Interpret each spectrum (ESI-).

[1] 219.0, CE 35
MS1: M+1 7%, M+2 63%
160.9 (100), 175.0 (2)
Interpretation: Best ion formula, uncertain: C8H5Cl2O3-. tR 2839 s.

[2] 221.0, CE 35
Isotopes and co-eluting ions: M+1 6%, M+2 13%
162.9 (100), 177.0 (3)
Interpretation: [M-H]- of C8H6Cl2O3; best candidate, uncertain: 2,4-Dichlorophenoxyacetic acid, O=C(O)COc1ccc(Cl)cc1Cl. Likely class: Benzene and substituted derivatives. What was isolated is the M+2 isotope of that ion. (p = 0.69). tR 2840 s.

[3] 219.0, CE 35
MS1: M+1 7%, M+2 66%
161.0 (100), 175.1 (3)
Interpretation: The ion is C8H5Cl2O3-. A better scan would help confirm this. tR 2841 s.

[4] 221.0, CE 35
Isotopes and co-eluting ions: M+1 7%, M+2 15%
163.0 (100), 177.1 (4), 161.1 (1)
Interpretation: The ion is C8H5Cl2O3-. What was isolated is the M+2 isotope of that ion. tR 2842 s.

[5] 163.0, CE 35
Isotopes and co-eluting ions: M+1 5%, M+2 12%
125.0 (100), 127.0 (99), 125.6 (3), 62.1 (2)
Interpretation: Best ion formula, uncertain: C6H3Cl2O-. What was isolated is the M+2 isotope of that ion. tR 2842 s.

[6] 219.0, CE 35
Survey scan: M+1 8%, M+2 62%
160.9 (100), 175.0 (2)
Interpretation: The ion is C8H5Cl2O3-. A better scan would help confirm this. tR 2843 s.

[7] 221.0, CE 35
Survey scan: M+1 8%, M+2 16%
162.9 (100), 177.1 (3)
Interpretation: The ion is C8H5Cl2O3-. What was isolated is the M+2 isotope of that ion. tR 2844 s.

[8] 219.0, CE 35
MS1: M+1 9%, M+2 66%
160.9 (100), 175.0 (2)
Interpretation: The ion is C8H5Cl2O3-. A better scan would help confirm this. tR 2844 s.

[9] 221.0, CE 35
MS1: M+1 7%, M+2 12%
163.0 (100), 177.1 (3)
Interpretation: Best ion formula, uncertain: C8H5Cl2O3-. What was isolated is the M+2 isotope of that ion. tR 2845 s.

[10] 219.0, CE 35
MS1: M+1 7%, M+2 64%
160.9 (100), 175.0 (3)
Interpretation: Best ion formula, uncertain: C8H5Cl2O3-. tR 2846 s.

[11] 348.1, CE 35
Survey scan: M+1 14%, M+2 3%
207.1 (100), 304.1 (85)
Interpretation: Best ion formula, uncertain: C16H18N3O4S-. A better scan would help confirm this. tR 2846 s.

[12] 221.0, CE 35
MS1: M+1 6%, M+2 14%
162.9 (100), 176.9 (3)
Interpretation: Best ion formula, uncertain: C8H5Cl2O3-. What was isolated is the M+2 isotope of that ion. tR 2847 s.

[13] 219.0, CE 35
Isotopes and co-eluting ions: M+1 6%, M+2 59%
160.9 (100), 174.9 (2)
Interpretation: The ion is C8H5Cl2O3-. A better scan would help confirm this. tR 2848 s.

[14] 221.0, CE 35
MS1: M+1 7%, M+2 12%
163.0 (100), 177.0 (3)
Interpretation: The ion is C8H5Cl2O3-. What was isolated is the M+2 isotope of that ion. tR 2849 s.

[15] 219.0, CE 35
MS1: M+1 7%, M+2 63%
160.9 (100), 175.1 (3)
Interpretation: Best ion formula, uncertain: C8H5Cl2O3-. A better scan would help confirm this. tR 2850 s.

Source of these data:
Listed for the study as a whole: Jatropha curcas, blank sample
Acquired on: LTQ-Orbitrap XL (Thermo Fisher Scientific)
This injection: isolate: KDRI2022_SE15_JC0004; dev stage: stage 4; organism: Jatropha curcas; tissue: fruit
Data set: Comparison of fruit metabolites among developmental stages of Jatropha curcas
